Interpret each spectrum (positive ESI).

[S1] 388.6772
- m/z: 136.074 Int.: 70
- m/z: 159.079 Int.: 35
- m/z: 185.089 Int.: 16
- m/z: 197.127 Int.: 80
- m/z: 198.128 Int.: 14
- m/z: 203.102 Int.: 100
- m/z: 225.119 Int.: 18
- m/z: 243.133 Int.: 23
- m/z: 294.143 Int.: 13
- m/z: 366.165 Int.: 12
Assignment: No annotation. It comes off at 422 s.

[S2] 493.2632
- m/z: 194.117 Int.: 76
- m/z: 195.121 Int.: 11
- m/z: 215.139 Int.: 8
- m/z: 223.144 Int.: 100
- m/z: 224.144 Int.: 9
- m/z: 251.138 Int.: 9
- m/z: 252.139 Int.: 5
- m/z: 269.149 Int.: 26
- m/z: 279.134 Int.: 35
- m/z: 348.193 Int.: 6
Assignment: C24H37N4O7+; most likely C24H36N4O7 as [M+H]+. No structure assigned. It comes off at 434 s.
Assigned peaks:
  m/z 269.149 C13H21N2O4+
  m/z 251.138 C13H19N2O3+
  m/z 223.144 C12H19N2O2+
  m/z 215.139 C10H19N2O3+
  m/z 194.117 C11H16NO2+

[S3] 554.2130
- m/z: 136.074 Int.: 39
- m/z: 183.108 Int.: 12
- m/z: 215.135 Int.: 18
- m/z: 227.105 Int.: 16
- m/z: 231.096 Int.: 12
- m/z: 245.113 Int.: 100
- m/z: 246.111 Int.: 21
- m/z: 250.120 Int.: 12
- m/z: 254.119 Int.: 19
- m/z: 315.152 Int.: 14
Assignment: Tentative composition C29H36N3O4S2+. It comes off at 429 s.
Assigned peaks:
  m/z 315.152 C18H23N2OS+
  m/z 254.119 C13H20NO2S+
  m/z 250.120 C9H20N3O3S+
  m/z 246.111 C14H16NO3+
  m/z 245.113 C11H21N2S2+
Ranked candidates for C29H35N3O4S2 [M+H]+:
  CC(C)(C)OC(=O)CC1CCC(c2ccc(C(=O)Nc3nnc(CS(=O)Cc4ccccc4)s3)cc2)CC1: 12%
  something else: 88%

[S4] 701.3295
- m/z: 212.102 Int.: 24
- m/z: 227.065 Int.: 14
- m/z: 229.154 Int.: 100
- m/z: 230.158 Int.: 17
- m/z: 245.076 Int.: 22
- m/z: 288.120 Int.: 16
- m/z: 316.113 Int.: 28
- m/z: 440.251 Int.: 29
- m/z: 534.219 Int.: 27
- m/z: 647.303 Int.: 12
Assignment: Candidate ion formulas, none certain: C40H44F3N4O4+ 0.55. If right, neutral C40H43F3N4O4, [M+H]+. Assuming C40H44F3N4O4+: fragments: 647.303 C38H42F3N2O4+, 229.154 C11H21N2O3+, 227.065 C15H9F2+, 212.102 C9H14N3O3+. It comes off at 377 s.

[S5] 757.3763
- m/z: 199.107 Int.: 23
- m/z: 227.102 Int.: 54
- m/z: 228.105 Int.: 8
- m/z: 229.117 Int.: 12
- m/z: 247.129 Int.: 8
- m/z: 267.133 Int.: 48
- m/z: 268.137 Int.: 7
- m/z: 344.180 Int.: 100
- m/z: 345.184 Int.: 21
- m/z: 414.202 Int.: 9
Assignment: Tentative composition C37H53N6O11+. It comes off at 410 s.
Assigned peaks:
  m/z 344.180 C15H26N3O6+
  m/z 229.117 C10H17N2O4+
  m/z 227.102 C10H15N2O4+
  m/z 199.107 C9H15N2O3+

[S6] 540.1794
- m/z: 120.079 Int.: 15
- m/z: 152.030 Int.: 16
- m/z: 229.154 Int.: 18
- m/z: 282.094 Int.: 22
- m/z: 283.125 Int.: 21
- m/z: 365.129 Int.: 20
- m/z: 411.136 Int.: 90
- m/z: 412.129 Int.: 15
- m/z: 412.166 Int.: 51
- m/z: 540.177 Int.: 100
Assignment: Tentative composition C21H31N3NaO12+. Another ion of the same compound would help confirm this. It comes off at 451 s.
Assigned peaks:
  m/z 540.177 C21H31N3NaO12+ (precursor)
  m/z 412.166 C16H27N3NaO8+
  m/z 412.129 C15H23N3NaO9+
  m/z 411.136 C16H24N2NaO9+
  m/z 365.129 C15H22N2NaO7+
  m/z 283.125 C11H20N2NaO5+
  m/z 282.094 C11H17NNaO6+
  m/z 229.154 C11H21N2O3+
  m/z 120.079 C8H10N+

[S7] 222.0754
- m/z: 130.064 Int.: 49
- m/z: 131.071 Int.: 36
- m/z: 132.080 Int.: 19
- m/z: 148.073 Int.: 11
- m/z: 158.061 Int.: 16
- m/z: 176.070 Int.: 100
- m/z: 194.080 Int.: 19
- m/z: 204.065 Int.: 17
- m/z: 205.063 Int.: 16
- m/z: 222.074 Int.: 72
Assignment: Tentative composition C11H12NO4+. This spectrum alone may not be enough to confirm it. It comes off at 428 s.
Assigned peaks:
  m/z 222.074 C11H12NO4+ (precursor)
  m/z 204.065 C11H10NO3+ (H2O lost)
  m/z 194.080 C10H12NO3+ (CO lost)
  m/z 176.070 C10H10NO2+ (CH2O2 lost)
  m/z 132.080 C9H10N+ (C2H2O4 lost)
  m/z 130.064 C9H8N+ (C2H4O4 lost)

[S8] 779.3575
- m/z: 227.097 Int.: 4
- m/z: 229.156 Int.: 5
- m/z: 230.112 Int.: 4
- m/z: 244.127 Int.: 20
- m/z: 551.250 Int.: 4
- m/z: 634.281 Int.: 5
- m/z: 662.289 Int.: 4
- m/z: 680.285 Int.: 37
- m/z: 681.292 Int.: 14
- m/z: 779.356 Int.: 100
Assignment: Tentative composition C37H52N6NaO11+. Another ion of the same compound would help confirm this. It comes off at 411 s.
Assigned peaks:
  m/z 779.356 C37H52N6NaO11+ (precursor)
  m/z 681.292 C32H44N5NaO10+•
  m/z 680.285 C32H43N5NaO10+ (C5H9NO lost)
  m/z 244.127 C10H18N3O4+
  m/z 230.112 C9H16N3O4+
  m/z 229.156 C14H22NaO+
  m/z 227.097 C5H15N4O6+

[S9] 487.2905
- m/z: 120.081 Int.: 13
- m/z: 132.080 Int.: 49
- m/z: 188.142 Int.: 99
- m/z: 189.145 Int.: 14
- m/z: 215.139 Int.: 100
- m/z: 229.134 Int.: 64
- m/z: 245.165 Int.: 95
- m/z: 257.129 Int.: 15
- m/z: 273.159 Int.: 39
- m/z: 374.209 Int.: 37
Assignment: C26H39N4O5+; most likely C26H38N4O5 as [M+H]+. No structure assigned. It comes off at 369 s.
Assigned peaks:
  m/z 374.209 C25H28NO2+
  m/z 273.159 C16H21N2O2+
  m/z 215.139 C10H19N2O3+
  m/z 188.142 C13H18N+
  m/z 132.080 C9H10N+
  m/z 120.081 C8H10N+

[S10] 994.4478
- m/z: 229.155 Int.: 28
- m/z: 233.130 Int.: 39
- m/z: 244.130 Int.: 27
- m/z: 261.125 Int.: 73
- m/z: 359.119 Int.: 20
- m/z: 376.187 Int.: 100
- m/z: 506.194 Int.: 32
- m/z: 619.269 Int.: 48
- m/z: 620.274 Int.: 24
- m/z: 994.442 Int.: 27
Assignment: Tentative composition C47H64N9O15+. It comes off at 374 s.
Assigned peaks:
  m/z 994.442 C47H64N9O15+ (precursor)
  m/z 244.130 C11H14N7+

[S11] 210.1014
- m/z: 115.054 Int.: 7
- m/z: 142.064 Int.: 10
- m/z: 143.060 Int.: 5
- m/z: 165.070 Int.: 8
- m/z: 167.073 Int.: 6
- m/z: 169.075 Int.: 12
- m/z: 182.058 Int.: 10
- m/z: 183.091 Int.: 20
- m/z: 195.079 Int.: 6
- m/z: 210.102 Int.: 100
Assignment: Reads as calcium adduct ion (CaC7H19N2ONa+). It comes off at 413 s.

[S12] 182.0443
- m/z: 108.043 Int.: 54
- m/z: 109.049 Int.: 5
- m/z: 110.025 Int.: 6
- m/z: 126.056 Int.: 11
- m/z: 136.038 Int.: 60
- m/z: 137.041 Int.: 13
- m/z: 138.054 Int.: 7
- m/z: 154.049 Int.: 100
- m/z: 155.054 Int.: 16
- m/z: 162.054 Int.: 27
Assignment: Tentative composition C8H8NO4+. This spectrum alone may not be enough to confirm it. It comes off at 442 s.
Assigned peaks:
  m/z 154.049 C7H8NO3+ (CO lost)
  m/z 138.054 C7H8NO2+ (CO2 lost)
  m/z 136.038 C7H6NO2+ (CH2O2 lost)
  m/z 108.043 C6H6NO+ (C2H2O3 lost)

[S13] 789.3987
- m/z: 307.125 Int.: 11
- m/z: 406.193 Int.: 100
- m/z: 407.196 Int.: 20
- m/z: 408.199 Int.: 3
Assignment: Tentative composition C36H58N6NaO12+. It comes off at 386 s.
Assigned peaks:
  m/z 307.125 C13H20N2NaO5+

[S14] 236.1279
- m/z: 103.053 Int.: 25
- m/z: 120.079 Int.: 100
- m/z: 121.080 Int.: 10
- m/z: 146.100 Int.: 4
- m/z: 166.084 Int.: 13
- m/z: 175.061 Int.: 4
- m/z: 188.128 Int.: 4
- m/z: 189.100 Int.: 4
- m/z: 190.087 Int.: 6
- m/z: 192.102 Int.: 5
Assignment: [M+H]+ of C13H17NO3; a weak lead is Phe-C4:0, CCCC(=O)NC(Cc1ccccc1)C(=O)O or something close to it. A better scan would help confirm this. It comes off at 401 s.
Assigned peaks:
  m/z 192.102 C11H14NO2+ (C2H4O lost)
  m/z 120.079 C8H10N+
  m/z 103.053 C8H7+
Ranked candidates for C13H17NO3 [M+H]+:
  Phe-C4:0, CCCC(=O)NC(Cc1ccccc1)C(=O)O: 40%
  something else: 60%

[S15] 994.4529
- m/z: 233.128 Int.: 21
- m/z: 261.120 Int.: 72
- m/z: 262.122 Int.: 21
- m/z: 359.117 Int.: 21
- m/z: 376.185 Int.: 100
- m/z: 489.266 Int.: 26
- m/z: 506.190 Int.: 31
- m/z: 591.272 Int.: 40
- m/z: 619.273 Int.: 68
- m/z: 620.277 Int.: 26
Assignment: Tentative composition C47H64N9O15+. It comes off at 406 s.
Assigned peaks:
  m/z 261.120 C10H13N8O+
  m/z 233.128 C13H17N2O2+

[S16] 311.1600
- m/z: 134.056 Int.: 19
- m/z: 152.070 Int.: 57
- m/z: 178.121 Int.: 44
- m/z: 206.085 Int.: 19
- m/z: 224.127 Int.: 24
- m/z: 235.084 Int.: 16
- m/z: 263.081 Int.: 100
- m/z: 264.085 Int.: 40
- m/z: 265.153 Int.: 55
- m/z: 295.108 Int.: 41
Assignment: Neutral losses: CH2O2 to 265.153. Small ions: 152.070 C8H10NO2+. It comes off at 382 s.

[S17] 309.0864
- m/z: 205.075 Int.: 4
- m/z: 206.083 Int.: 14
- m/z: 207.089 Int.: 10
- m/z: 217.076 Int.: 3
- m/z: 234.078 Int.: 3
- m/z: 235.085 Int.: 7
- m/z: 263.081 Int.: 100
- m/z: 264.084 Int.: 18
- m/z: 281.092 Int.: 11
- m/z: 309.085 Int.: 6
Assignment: Likely Flazin, O=C(O)c1cc2c([nH]c3ccccc32)c(-c2ccc(CO)o2)n1 (C17H12N2O4, [M+H]+). It comes off at 378 s.
Assigned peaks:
  m/z 309.085 C17H13N2O4+ (precursor)
  m/z 281.092 C16H13N2O3+ (CO lost)
  m/z 263.081 C16H11N2O2+ (CH2O2 lost)
  m/z 235.085 C15H11N2O+ (C2H2O3 lost)
  m/z 206.083 C14H10N2+•
  m/z 205.075 C14H9N2+
Ranked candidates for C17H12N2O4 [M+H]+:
  Flazin, O=C(O)c1cc2c([nH]c3ccccc32)c(-c2ccc(CO)o2)n1: 81%
  something else: 19%

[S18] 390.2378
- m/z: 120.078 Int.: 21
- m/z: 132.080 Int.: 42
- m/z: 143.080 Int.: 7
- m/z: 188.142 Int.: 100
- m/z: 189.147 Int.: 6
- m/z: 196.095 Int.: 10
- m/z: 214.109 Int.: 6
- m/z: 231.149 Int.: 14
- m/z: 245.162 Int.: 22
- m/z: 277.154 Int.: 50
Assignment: Tentative composition C21H32N3O4+. It comes off at 397 s.
Assigned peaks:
  m/z 277.154 C15H21N2O3+
  m/z 231.149 C14H19N2O+
  m/z 196.095 C10H14NO3+
  m/z 188.142 C13H18N+
  m/z 132.080 C9H10N+

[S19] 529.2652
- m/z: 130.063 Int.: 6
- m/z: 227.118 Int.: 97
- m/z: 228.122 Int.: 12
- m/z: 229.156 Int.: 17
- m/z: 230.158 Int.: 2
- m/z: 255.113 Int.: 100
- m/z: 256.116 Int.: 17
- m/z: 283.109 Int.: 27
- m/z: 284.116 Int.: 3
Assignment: Tentative composition C27H37N4O7+. Another ion of the same compound would help confirm this. It comes off at 390 s.
Assigned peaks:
  m/z 283.109 C19H13N3+•
  m/z 229.156 C14H19N3+•
  m/z 227.118 C14H15N2O+

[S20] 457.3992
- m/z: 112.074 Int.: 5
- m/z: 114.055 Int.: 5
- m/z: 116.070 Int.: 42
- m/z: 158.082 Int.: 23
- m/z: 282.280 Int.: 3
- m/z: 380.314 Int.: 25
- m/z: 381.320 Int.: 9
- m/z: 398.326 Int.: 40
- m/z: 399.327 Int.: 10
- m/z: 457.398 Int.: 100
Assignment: The ion is C26H53N2O4+. A better scan would help confirm this. It comes off at 433 s.
Assigned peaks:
  m/z 457.398 C26H53N2O4+ (precursor)
  m/z 398.326 C23H44NO4+ (C3H9N lost)
  m/z 380.314 C23H42NO3+ (C3H11NO lost)
  m/z 116.070 C5H10NO2+
  m/z 114.055 C5H8NO2+
  m/z 112.074 C6H10NO+

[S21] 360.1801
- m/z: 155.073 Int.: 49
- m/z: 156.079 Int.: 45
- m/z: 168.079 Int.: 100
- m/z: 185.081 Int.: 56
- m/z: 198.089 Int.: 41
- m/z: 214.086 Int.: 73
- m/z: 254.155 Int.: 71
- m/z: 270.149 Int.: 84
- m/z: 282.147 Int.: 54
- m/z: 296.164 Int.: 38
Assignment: The ion is C20H26NO5+. A better scan would help confirm this. It comes off at 445 s.

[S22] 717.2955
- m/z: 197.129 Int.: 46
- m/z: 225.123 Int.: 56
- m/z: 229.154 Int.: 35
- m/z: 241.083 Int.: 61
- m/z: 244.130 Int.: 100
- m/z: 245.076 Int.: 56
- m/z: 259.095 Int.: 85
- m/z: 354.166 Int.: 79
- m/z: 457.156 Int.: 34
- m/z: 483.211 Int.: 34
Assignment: Unknown. It comes off at 392 s.

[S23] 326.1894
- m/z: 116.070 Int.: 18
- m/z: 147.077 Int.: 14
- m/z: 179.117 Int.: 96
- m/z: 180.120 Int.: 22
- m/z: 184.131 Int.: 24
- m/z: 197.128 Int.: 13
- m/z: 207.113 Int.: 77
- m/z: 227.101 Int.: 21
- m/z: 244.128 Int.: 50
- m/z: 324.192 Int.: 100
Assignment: Small ions: 116.070 C5H10NO2+. It comes off at 415 s.

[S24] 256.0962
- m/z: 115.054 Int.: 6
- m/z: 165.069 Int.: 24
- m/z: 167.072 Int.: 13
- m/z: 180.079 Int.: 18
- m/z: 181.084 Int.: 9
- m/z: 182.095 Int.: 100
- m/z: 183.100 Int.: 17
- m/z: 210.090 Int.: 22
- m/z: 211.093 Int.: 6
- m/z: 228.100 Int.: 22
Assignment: [M+H]+ of C15H13NO3; best candidate, uncertain: O=Cc1ccc2n1C(Cc1ccccc1)C(=O)OC2. It comes off at 413 s.
Assigned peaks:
  m/z 228.100 C14H14NO2+ (CO lost)
  m/z 210.090 C14H12NO+ (CH2O2 lost)
  m/z 182.095 C13H12N+ (C2H2O3 lost)
  m/z 180.079 C13H10N+ (C2H4O3 lost)
  m/z 167.072 C12H9N+•
  m/z 165.069 C13H9+ (C2H5NO3 lost)
  m/z 115.054 C9H7+
Ranked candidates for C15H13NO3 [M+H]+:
  O=Cc1ccc2n1C(Cc1ccccc1)C(=O)OC2: 62%
  O=C(O)Cc1cc2c([nH]1)C(=O)c1ccccc1CC2: 4%
  something else: 34%

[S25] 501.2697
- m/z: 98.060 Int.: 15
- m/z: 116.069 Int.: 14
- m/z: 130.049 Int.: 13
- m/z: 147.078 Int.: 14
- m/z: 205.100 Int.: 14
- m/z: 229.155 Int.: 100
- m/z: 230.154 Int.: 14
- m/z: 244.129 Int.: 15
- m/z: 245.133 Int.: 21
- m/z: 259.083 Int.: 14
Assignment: Tentative composition C26H37N4O6+. A better scan would help confirm this. It comes off at 372 s.

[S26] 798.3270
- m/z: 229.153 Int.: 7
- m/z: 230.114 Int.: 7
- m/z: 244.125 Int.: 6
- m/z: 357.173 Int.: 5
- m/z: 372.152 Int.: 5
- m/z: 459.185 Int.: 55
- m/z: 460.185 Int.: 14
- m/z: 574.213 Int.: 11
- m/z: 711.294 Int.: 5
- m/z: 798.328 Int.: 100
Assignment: C35H49N7NaO13+; most likely C35H49N7O13 as [M+Na]+. No structure assigned. Another ion of the same compound would help confirm this. It comes off at 422 s.
Assigned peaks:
  m/z 798.328 C35H49N7NaO13+ (precursor)
  m/z 229.153 C11H21N2O3+

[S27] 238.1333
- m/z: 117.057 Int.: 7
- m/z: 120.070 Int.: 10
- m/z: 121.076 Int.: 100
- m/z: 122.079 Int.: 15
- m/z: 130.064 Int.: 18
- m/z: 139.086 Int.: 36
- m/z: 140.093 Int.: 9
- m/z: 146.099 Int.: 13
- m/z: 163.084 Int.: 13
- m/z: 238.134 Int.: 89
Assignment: C15H16N3+; most likely C15H15N3 as [M+H]+. No structure assigned. Likely class: Indoles and derivatives. A better scan would help confirm this. It comes off at 408 s.
Assigned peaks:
  m/z 238.134 C15H16N3+ (precursor)
  m/z 130.064 C9H8N+
  m/z 121.076 C7H9N2+

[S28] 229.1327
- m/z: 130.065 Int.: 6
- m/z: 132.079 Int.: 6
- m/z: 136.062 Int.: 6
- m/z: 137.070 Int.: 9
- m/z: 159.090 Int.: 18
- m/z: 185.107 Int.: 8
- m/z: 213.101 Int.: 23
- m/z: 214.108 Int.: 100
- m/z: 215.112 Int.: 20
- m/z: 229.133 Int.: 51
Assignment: Likely Aureusimine B, CC(C)c1ncc(Cc2ccccc2)[nH]c1=O (C14H16N2O, [M+H]+). It comes off at 409 s.
Assigned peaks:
  m/z 229.133 C14H17N2O+ (precursor)
  m/z 214.108 C13H14N2O+•
  m/z 213.101 C13H13N2O+ (CH4 lost)
  m/z 185.107 C12H13N2+ (C2H4O lost)
  m/z 159.090 C10H11N2+ (C4H6O lost)
  m/z 137.070 C7H9N2O+ (C7H8 lost)
  m/z 132.079 C9H10N+ (C5H7NO lost)
  m/z 130.065 C9H8N+ (C5H9NO lost)
Ranked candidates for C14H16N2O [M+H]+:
  Aureusimine B, CC(C)c1ncc(Cc2ccccc2)[nH]c1=O: 71%
  something else: 29%

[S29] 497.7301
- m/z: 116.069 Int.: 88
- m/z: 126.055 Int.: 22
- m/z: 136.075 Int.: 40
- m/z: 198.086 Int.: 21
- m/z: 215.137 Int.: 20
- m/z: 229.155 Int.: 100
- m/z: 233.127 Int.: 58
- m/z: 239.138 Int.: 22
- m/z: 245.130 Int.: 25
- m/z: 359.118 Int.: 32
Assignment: Small ions: 136.075 C8H10NO+, 126.055 C6H8NO2+. Often a marker: 136.075 (tyrosine immonium); isomers are possible. It comes off at 372 s.

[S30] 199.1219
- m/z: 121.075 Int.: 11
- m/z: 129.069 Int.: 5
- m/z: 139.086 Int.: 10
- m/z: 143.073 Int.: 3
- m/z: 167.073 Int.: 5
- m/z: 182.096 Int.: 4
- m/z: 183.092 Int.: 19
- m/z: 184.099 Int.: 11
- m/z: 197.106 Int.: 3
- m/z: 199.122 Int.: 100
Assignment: C13H15N2+; most likely C13H14N2 as [M+H]+. No structure assigned. It comes off at 426 s.
Assigned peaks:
  m/z 199.122 C13H15N2+ (precursor)
  m/z 184.099 C12H12N2+•
  m/z 182.096 C13H12N+ (NH3 lost)
  m/z 167.073 C12H9N+•
  m/z 143.073 C10H9N+•
  m/z 129.069 C10H9+ (C3H6N2 lost)
  m/z 121.075 C7H9N2+ (C6H6 lost)
Ranked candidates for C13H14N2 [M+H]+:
  3-benzyl-2,5-dimethylpyrazine, Cc1cnc(C)c(Cc2ccccc2)n1: 15%
  2-benzyl-3,5-dimethylpyrazine, Cc1cnc(Cc2ccccc2)c(C)n1: 7%
  5-benzyl-2,3-dimethylpyrazine, Cc1ncc(Cc2ccccc2)nc1C: 7%
  something else: 71%

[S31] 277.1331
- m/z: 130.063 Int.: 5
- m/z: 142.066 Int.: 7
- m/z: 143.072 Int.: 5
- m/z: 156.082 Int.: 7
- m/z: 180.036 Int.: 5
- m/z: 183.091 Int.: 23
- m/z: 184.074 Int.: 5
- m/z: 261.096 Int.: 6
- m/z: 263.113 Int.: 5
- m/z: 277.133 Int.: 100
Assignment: The ion is C18H17N2O+. It comes off at 450 s.

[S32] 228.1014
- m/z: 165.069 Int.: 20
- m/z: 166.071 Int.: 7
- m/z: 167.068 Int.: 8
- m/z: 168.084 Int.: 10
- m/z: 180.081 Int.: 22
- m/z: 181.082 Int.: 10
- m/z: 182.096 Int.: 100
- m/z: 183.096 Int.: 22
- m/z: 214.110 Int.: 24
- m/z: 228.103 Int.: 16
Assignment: C14H14NO2+; most likely C14H13NO2 as [M+H]+. No structure assigned. A better scan would help confirm this. It comes off at 414 s.
Assigned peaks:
  m/z 228.103 C14H14NO2+ (precursor)
  m/z 182.096 C13H12N+ (CH2O2 lost)
  m/z 180.081 C13H10N+ (CH4O2 lost)
  m/z 165.069 C13H9+ (CH5NO2 lost)
Ranked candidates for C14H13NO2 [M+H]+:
  2-(2-anilinophenyl)acetic acid, O=C(O)Cc1ccccc1Nc1ccccc1: 38%
  1,2,3,4-tetrahydrobenzo[f]quinoline-3-carboxylic acid, O=C(O)C1CCc2c(ccc3ccccc23)N1: 5%
  something else: 57%

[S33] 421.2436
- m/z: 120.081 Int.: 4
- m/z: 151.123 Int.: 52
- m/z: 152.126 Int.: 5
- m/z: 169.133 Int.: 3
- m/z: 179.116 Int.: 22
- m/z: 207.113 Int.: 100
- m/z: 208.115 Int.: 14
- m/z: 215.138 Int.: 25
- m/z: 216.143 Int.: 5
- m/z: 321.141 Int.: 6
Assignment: C21H33N4O5+; most likely C21H32N4O5 as [M+H]+. No structure assigned. It comes off at 381 s.
Assigned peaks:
  m/z 215.138 C10H19N2O3+
  m/z 207.113 C11H15N2O2+
  m/z 179.116 C10H15N2O+
  m/z 151.123 C9H15N2+
  m/z 120.081 C8H10N+

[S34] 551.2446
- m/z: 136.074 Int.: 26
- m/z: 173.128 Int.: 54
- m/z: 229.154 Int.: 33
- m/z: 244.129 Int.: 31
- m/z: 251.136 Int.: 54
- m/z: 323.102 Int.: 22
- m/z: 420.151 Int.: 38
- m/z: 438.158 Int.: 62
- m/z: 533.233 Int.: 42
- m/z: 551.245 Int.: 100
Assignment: Neutral losses: H2O to 533.233. It comes off at 390 s.

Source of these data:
Source: Staphylococcus aureus
MS platform: maXis
Sample metadata: material: culture supernatant; medium: BHI broth, anaerobic; time: day 7; extract: methanol-water (4:1); treatment: monoculture; strain: JE2
Title: C.acnes and S.aureus BHI coculture
Accession: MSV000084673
